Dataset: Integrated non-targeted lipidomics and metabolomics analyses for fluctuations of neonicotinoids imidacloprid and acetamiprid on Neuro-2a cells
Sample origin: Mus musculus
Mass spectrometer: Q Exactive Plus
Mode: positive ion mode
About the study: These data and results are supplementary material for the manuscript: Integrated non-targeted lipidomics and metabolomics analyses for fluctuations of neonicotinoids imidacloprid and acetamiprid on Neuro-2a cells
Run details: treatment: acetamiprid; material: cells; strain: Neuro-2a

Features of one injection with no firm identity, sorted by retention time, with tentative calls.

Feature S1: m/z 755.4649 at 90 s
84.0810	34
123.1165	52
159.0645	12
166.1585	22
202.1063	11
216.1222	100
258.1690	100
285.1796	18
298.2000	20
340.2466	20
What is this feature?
Fragments with one fitting formula: 166.1585 C11H20N+, 84.0810 C5H10N+. Commonly read as 84.0810 (lysine or pipecolate immonium), though other structures fit.

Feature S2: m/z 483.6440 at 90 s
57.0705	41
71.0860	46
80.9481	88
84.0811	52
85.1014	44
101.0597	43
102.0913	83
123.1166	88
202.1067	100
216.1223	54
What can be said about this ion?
Fragments with one fitting formula: 102.0913 C5H12NO+, 101.0597 C5H9O2+, 85.1014 C6H13+, 84.0811 C5H10N+, 71.0860 C5H11+, 57.0705 C4H9+. Commonly read as 84.0811 (lysine or pipecolate immonium), though other structures fit.

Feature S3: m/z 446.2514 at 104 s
59.0497	22	C3H7O+
80.9481	100
82.9451	29
84.0810	22	C5H10N+
89.0599	22
102.0913	71	C5H12NO+
119.0853	90	C9H11+
123.1166	50
135.0800	29	C9H11O+
202.1067	64	C9H16NO4+
Annotation?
Best ion formula, uncertain: C25H36NO6+. The call may need more than this one scan.
